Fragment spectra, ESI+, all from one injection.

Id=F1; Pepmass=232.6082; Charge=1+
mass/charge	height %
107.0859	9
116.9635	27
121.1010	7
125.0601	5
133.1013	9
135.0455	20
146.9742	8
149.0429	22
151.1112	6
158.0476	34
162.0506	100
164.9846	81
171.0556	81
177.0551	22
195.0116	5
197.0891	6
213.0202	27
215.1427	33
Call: No confident formula. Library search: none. Observed at 314 s.

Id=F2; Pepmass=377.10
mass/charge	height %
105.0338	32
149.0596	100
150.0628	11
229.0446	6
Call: No confident formula. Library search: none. Observed at 289 s.

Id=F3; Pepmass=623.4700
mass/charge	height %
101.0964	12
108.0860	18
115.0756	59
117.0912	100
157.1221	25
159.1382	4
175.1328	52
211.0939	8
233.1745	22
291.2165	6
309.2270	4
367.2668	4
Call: By mass alone: 117.0912 C6H13O2+, 115.0756 C6H11O2+, 101.0964 C6H13O+. No confident formula. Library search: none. Observed at 506 s.

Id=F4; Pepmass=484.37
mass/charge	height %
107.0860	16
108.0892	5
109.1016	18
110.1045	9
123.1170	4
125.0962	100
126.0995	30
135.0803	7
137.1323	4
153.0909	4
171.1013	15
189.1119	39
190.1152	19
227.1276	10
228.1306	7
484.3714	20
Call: By mass alone: 135.0803 C9H11O+, 125.0962 C8H13O+, 109.1016 C8H13+, 107.0860 C8H11+. No confident formula. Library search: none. Observed at 429 s.

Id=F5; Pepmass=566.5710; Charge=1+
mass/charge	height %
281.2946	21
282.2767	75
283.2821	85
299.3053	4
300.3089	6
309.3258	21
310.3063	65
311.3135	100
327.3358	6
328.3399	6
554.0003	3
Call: Ion formula C36H73N2O2+; adduct and structure open. What was isolated is the M+1 isotope of that ion. Observed at 558 s.

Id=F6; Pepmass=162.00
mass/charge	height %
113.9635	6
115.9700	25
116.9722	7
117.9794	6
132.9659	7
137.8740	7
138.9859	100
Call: Reads as inorganic or metal-containing ion. Observed at 720 s.

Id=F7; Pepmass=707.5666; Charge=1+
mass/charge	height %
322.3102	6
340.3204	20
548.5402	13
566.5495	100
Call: No confident formula. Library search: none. Observed at 405 s.

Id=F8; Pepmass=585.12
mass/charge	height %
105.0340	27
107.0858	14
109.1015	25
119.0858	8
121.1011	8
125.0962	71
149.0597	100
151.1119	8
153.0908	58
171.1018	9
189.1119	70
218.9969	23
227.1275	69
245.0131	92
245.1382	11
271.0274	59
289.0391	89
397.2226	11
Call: By mass alone: 171.1018 C9H15O3+, 125.0962 C8H13O+, 119.0858 C9H11+, 109.1015 C8H13+, 107.0858 C8H11+. No confident formula. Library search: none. Observed at 289 s.

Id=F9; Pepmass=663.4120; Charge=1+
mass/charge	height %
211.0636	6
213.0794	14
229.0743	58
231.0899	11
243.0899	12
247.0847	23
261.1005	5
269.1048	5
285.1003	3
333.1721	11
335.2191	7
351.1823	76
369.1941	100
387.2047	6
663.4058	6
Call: No confident formula. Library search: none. Observed at 285 s.

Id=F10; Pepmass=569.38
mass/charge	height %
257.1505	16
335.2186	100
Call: No confident formula. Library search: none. Observed at 286 s.

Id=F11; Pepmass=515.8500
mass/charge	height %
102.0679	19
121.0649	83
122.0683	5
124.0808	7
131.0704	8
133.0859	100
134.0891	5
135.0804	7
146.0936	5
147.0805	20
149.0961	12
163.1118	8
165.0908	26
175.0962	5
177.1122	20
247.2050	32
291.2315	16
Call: By mass alone: 163.1118 C11H15O+, 149.0961 C10H13O+, 133.0859 C6H13O3+, 131.0704 C6H11O3+, 121.0649 C8H9O+. Often a marker: 133.0859 (polyethylene glycol unit); isomers are possible. No confident formula. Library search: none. Observed at 344 s.

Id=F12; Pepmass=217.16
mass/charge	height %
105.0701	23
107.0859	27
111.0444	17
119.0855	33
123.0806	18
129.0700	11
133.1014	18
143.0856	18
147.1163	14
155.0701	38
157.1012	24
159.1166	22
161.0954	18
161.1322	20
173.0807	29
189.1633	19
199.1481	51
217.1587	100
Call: By mass alone: 159.1166 C12H15+, 157.1012 C12H13+, 119.0855 C9H11+, 107.0859 C8H11+, 105.0701 C8H9+. No confident formula. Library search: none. Observed at 308 s.

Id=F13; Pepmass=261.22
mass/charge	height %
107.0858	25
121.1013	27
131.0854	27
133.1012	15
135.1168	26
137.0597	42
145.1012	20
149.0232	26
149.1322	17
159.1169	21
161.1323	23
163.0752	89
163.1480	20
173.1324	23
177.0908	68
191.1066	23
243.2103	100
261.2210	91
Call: By mass alone: 173.1324 C13H17+, 135.1168 C10H15+, 131.0854 C10H11+, 121.1013 C9H13+, 107.0858 C8H11+. No confident formula. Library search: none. Observed at 322 s.

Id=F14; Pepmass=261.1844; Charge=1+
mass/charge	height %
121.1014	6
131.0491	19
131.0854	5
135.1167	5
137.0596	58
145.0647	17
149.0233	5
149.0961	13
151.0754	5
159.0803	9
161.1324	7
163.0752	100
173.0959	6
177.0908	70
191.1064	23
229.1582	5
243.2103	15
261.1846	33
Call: By mass alone: 161.1324 C12H17+, 149.0961 C10H13O+, 131.0854 C10H11+, 121.1014 C9H13+. No confident formula. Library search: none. Observed at 274 s.

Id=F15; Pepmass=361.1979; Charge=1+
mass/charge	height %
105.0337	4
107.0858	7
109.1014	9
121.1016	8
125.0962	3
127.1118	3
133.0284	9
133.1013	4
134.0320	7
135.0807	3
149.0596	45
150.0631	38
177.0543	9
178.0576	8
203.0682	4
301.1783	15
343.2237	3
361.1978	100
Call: By mass alone: 135.0807 C9H11O+, 133.1013 C10H13+, 121.1016 C9H13+, 109.1014 C8H13+, 107.0858 C8H11+. No confident formula. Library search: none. Observed at 276 s.

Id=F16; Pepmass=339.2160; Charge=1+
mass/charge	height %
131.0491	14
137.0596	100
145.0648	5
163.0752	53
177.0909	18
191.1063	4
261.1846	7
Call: No confident formula. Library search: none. Observed at 278 s.

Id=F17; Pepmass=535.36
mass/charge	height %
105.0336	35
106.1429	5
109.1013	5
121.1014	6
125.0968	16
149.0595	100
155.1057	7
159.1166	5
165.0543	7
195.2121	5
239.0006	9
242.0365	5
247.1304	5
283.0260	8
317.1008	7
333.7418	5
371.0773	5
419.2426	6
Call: By mass alone: 159.1166 C12H15+, 125.0968 C8H13O+, 121.1014 C9H13+, 109.1013 C8H13+. No confident formula. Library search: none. Observed at 290 s.

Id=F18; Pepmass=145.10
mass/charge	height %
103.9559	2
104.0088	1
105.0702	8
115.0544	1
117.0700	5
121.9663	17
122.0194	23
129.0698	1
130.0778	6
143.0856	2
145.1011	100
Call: By mass alone: 143.0856 C11H11+, 117.0700 C9H9+, 105.0702 C8H9+. No confident formula. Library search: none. Observed at 301 s.

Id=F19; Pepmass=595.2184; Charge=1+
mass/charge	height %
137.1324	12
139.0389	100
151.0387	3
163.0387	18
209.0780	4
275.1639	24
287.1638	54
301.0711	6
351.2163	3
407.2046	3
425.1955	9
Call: By mass alone: 139.0389 C7H7O3+, 137.1324 C10H17+. No confident formula. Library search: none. Observed at 276 s.

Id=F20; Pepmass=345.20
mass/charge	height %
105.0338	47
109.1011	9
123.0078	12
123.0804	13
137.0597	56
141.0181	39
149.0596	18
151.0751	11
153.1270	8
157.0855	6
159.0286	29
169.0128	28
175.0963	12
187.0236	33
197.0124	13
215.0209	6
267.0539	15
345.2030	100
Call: By mass alone: 123.0804 C8H11O+, 109.1011 C8H13+. No confident formula. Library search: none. Observed at 295 s.

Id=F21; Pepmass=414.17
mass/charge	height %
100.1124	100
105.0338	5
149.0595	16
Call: By mass alone: 100.1124 C6H14N+. No confident formula. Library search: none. Observed at 289 s.

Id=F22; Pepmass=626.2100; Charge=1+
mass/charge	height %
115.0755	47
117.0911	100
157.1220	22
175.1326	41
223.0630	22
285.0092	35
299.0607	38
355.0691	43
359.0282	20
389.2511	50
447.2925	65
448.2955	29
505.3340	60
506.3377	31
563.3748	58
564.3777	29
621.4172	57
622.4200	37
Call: Reads as siloxane background ion. This scan alone may not settle the call. Observed at 504 s.

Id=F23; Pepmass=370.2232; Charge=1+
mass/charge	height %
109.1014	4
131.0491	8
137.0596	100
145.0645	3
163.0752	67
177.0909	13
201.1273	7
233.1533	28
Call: No confident formula. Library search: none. Observed at 280 s.

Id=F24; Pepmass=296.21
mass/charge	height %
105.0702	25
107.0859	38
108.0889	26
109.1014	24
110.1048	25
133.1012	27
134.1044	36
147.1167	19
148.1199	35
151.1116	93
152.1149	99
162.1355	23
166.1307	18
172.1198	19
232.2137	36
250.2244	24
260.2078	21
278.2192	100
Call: By mass alone: 147.1167 C11H15+, 133.1012 C10H13+, 109.1014 C8H13+, 107.0859 C8H11+, 105.0702 C8H9+. No confident formula. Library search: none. Observed at 334 s.

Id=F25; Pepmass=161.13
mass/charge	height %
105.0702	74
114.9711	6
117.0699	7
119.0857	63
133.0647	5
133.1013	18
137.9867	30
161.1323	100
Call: No confident formula. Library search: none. Observed at 312 s.

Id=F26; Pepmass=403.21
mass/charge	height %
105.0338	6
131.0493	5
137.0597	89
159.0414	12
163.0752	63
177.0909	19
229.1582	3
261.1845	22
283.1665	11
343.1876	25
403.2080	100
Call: No confident formula. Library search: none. Observed at 319 s.

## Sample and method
Organisms in the study include: Homo sapiens, Felis catus
MS platform: qExactive
Preparation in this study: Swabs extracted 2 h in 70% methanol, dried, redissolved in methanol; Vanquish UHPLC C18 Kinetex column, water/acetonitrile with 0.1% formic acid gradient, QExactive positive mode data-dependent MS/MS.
This injection: method: C18 reversed phase, positive mode, QExactive, data-dependent MS/MS; extract: 70% methanol swab extract
Study: Fermentation Festival Samples GNPS
